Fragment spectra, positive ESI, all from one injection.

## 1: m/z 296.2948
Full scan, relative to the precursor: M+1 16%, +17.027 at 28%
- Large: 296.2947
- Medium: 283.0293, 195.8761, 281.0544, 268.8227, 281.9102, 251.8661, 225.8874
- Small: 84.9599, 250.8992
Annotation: The ion is C19H38NO+. This ion alone may not settle the call. tR 854 s. Energy setting: 32.

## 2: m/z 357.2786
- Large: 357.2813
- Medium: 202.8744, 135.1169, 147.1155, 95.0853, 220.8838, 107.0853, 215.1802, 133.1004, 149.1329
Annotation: Ion formula probably C24H37O2+. Class: Steroids and steroid derivatives. (p = 0.89) The spectrum may be mixed. tR 854 s. Energy setting: 32.
Peak assignments: 95.0853: C7H11+; 107.0853: C8H11+; 133.1004: C10H13+; 135.1169: C10H15+; 149.1329: C11H17+; 215.1802: C16H23+; 357.2813: C24H37O2+ (precursor)

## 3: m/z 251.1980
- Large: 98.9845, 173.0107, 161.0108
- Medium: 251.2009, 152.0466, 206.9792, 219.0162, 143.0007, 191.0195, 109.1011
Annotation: No formula scored well. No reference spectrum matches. The spectrum may be mixed. tR 855 s. Energy setting: 32.

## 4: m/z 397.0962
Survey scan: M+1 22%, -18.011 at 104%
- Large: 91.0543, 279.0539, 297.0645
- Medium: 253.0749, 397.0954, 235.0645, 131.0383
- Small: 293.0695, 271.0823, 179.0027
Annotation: Fragments with one fitting formula: 91.0543 C7H7+. Candidate ion formulas, none certain: C19H17N4O4S+ (score 0.28, explains 90%). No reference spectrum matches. tR 859 s. Energy setting: 32.

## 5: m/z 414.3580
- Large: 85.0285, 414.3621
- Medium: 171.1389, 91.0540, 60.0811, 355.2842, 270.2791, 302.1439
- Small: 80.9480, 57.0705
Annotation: Candidate ion formulas, none certain: C24H48NO4+ (score 0.93, explains 68%). Assuming C24H48NO4+: fragment formulas: 355.2842 C21H39O4+, 270.2791 C17H36NO+, 171.1389 C10H19O2+, 91.0540 C7H7+, 85.0285 C4H5O2+, 60.0811 C3H10N+, 57.0705 C4H9+. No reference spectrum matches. The spectrum may be mixed. tR 875 s. Energy setting: 32.

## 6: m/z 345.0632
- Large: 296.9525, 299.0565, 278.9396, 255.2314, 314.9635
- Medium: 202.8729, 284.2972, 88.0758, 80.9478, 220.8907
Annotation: Fragments with one fitting formula: 88.0758 C4H10NO+. No formula scored well. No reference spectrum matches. The spectrum may be mixed. tR 880 s. Energy setting: 32.

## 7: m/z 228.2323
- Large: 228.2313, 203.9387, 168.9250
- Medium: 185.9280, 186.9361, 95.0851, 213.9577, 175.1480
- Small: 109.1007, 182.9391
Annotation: Ion formula probably C14H30NO+. This spectrum alone may not be enough to confirm it. Much of the strong signal is not assigned to this ion. The spectrum may be mixed. tR 891 s. Energy setting: 32.

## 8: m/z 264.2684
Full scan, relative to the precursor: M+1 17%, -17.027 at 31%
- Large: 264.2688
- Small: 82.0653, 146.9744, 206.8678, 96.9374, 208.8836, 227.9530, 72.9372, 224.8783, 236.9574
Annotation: Ion formula probably C18H34N+. This scan alone may not settle the call. tR 905 s. Energy setting: 32.

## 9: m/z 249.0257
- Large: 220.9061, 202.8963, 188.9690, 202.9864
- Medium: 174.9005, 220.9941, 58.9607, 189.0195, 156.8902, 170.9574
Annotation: Reads as inorganic or metal-containing ion. (p = 0.80) The spectrum may be mixed. tR 907 s. Energy setting: 32.

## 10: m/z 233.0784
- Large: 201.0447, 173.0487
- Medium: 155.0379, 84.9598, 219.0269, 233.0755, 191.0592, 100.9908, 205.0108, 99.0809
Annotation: Ion formula probably C11H14NaO4+. This spectrum alone may not be enough to confirm it. Much of the strong signal is not assigned to this ion. The spectrum may be mixed. tR 912 s. Energy setting: 32.

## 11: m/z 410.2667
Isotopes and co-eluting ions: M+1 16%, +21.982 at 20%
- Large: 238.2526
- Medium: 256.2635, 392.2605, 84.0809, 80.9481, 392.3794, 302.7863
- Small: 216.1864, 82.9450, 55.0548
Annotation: Candidate ion formulas, none certain: C19H41NO6P+ (score 0.61, explains 52%). If right, neutral C19H40NO6P, [M+H]+. Assuming C19H41NO6P+: assigned ions: 256.2635 C16H34NO+, 238.2526 C16H32N+, 84.0809 C5H10N+, 55.0548 C4H7+. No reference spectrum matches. tR 920 s. Energy setting: 32.

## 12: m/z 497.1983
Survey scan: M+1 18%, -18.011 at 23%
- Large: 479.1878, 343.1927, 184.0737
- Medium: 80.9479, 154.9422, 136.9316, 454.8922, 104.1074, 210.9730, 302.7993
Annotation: Precursor loses H2O to 479.1878. Fragments with one fitting formula: 104.1074 C5H14NO+. No formula scored well. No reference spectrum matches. tR 922 s. Energy setting: 32.

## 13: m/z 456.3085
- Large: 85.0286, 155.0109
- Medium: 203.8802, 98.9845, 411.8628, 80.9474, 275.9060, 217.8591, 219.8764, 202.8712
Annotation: Fragments with one fitting formula: 85.0286 C4H5O2+. No formula scored well. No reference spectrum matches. The spectrum may be mixed. tR 926 s. Energy setting: 32.

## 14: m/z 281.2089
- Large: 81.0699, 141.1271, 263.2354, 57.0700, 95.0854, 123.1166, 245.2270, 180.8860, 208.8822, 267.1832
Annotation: Fragments with one fitting formula: 81.0699 C6H9+, 57.0700 C4H9+. No formula scored well. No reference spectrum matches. The spectrum may be mixed. tR 926 s. Energy setting: 32.

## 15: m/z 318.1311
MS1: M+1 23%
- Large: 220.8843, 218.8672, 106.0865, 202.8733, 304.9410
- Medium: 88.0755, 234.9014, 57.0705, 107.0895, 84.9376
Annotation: Fragments with one fitting formula: 106.0865 C4H12NO2+, 88.0755 C4H10NO+, 57.0705 C4H9+. No formula scored well. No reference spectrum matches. tR 928 s. Energy setting: 32.

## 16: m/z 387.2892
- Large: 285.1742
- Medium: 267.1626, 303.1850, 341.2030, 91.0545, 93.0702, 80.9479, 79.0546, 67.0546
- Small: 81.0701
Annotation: Ion formula probably C25H39O3+. Much of the strong signal is not assigned to this ion. The spectrum may be mixed. tR 934 s. Energy setting: 32.

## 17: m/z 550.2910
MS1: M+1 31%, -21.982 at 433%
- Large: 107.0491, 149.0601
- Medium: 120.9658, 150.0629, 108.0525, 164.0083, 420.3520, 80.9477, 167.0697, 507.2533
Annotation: A weak lead: LPE 22:5, C27H46NO7P, [M+Na]+. This ion alone may not settle the call. (p = 0.65). tR 934 s. Energy setting: 32.
Peak assignments: 107.0491: C7H7O+; 149.0601: C9H9O2+; 164.0083: C2H8NNaO4P+; 167.0697: C9H11O3+

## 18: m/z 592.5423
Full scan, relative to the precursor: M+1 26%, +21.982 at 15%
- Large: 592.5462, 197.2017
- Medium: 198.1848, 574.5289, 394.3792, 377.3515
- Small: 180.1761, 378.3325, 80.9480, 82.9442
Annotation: Candidate ion formulas, none certain: C36H70N3O3+ (score 0.13, explains 55%). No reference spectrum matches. tR 937 s. Energy setting: 32.

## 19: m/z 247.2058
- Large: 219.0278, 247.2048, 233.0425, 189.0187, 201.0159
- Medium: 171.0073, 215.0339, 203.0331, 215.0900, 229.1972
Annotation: Ion formula probably C17H27O+. This spectrum alone may not be enough to confirm it. Much of the strong signal is not assigned to this ion. The spectrum may be mixed. tR 938 s. Energy setting: 32.

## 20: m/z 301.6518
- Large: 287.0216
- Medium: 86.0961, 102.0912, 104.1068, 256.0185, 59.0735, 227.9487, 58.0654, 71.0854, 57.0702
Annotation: Fragments with one fitting formula: 86.0961 C5H12N+, 71.0854 C5H11+, 58.0654 C3H8N+, 57.0702 C4H9+. No formula scored well. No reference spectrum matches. The spectrum may be mixed. tR 940 s. Energy setting: 32.

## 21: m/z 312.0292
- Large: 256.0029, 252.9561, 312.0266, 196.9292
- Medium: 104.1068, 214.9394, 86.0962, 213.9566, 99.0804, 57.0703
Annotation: Precursor loses C3H9N to 252.9561. Fragments with one fitting formula: 104.1068 C5H14NO+, 99.0804 C6H11O+, 86.0962 C5H12N+, 57.0703 C4H9+. No formula scored well. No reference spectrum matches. The spectrum may be mixed. tR 942 s. Energy setting: 32.

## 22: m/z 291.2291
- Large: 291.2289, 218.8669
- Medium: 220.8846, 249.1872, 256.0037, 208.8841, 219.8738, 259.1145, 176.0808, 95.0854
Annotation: The ion is C17H32NaO2+. This ion alone may not settle the call. The spectrum may be mixed. tR 946 s. Energy setting: 32.

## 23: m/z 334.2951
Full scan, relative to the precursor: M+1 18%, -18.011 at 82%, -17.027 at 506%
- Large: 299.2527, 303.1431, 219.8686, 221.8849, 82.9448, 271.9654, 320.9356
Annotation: The ion is C18H40NO4+. This ion alone may not settle the call. Much of the strong signal is not assigned to this ion. tR 954 s. Energy setting: 32.

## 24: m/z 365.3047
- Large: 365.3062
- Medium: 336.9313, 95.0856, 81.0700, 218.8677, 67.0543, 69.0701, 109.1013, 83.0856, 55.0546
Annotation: Ion formula probably C23H41O3+. (p = 0.70) The spectrum may be mixed. tR 956 s. Energy setting: 32.
Peak assignments: 55.0546: C4H7+; 67.0543: C5H7+; 69.0701: C5H9+; 81.0700: C6H9+; 83.0856: C6H11+; 95.0856: C7H11+; 109.1013: C8H13+; 365.3062: C23H41O3+ (precursor)

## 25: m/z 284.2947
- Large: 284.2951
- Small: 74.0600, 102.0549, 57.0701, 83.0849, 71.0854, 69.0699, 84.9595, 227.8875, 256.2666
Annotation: The ion is C18H38NO+. Possibly formed in the source. The spectrum may be mixed. tR 960 s. Energy setting: 32.

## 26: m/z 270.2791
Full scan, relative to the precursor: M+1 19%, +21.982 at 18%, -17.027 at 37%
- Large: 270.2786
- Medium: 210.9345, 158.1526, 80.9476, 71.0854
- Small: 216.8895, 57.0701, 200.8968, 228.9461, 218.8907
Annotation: Ion formula probably C17H36NO+. tR 962 s. Energy setting: 32.

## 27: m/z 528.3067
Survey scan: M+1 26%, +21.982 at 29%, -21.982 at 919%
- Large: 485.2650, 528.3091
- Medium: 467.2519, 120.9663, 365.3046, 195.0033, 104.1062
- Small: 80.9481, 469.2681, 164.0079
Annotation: A weak lead: LPE 20:2, C25H48NO7P, [M+Na]+. (p = 0.66). tR 965 s. Energy setting: 32.
Peak assignments: 104.1062: C5H14NO+; 164.0079: C2H8NNaO4P+; 195.0033: C3H9NaO6P+; 365.3046: C23H41O3+; 469.2681: C23H43NaO6P+ (C2H5NO lost); 485.2650: C23H43NaO7P+ (C2H5N lost); 528.3091: C25H48NNaO7P+ (precursor)

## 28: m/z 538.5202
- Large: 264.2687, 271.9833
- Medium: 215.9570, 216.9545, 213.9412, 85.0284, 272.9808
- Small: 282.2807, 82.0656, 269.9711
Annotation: A weak lead: Cer 34:1;O2, C34H67NO3, [M+H]+. (p = 0.56) The spectrum may be mixed. tR 969 s. Energy setting: 32.
Peak assignments: 82.0656: C5H8N+; 85.0284: C4H5O2+; 264.2687: C18H34N+

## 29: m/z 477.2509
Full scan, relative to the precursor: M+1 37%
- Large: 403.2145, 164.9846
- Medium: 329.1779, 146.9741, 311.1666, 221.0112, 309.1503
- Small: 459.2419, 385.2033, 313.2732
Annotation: Candidate ion formulas, none certain: C25H38N2O5P+ (score 0.84, explains 94%). If right, neutral C25H37N2O5P, [M+H]+. Assuming C25H38N2O5P+: main product ions: 459.2419 C25H36N2O4P+, 403.2145 C22H32N2O3P+, 221.0112 C9H6N2O3P+. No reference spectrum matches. tR 972 s. Energy setting: 32.

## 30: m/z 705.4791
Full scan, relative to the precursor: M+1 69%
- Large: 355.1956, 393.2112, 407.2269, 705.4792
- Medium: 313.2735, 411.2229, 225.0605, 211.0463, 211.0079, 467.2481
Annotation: Candidate ion formulas, none certain: C37H69O12+ (score 0.84, explains 92%). If right, neutral C37H68O12, [M+H]+. Assuming C37H69O12+: fragment formulas: 467.2481 C21H39O11+, 411.2229 C18H35O10+, 407.2269 C19H35O9+, 393.2112 C18H33O9+, 355.1956 C15H31O9+, 313.2735 C19H37O3+, 225.0605 C7H13O8+, 211.0079 C5H7O9+. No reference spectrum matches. tR 972 s. Energy setting: 32.

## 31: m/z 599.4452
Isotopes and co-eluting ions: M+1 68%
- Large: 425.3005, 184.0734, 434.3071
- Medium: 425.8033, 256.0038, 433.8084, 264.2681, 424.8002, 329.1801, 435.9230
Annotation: No formula scored well. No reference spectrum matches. tR 972 s. Energy setting: 32.

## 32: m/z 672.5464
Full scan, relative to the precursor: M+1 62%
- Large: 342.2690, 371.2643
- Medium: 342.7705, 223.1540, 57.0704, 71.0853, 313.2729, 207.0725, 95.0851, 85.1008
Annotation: Fragments with one fitting formula: 95.0851 C7H11+, 85.1008 C6H13+, 71.0853 C5H11+, 57.0704 C4H9+. No formula scored well. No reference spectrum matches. tR 972 s. Energy setting: 32.

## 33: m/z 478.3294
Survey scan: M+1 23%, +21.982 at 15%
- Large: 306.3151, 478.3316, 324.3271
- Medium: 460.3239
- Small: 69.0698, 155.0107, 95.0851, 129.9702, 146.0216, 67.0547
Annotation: Likely the lipid LPE O-19:2 (C24H48NO6P, [M+H]+). (p = 0.89). tR 982 s. Energy setting: 32.
Peak assignments: 67.0547: C5H7+; 69.0698: C5H9+; 95.0851: C7H11+; 146.0216: CH9NO5P+; 155.0107: C3H8O5P+; 306.3151: C21H40N+; 324.3271: C21H42NO+; 478.3316: C24H49NO6P+ (precursor)

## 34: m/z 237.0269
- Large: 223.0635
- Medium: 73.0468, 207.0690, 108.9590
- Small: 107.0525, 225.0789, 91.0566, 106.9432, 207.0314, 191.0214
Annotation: Reads as siloxane background ion. (p = 0.95) The spectrum may be mixed. tR 987 s. Energy setting: 32.

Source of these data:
Organism or sample type: Homo sapiens
MS platform: Thermo Q Exactive HF-X Orbitrap
Study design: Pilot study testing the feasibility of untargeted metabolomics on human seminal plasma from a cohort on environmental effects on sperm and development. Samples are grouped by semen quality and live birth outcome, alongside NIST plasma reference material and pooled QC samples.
Clinical group: low semen quality
Birth outcome: Live birth
Material: seminal plasma
Sample metadata: seminal quality: LSQ
Project: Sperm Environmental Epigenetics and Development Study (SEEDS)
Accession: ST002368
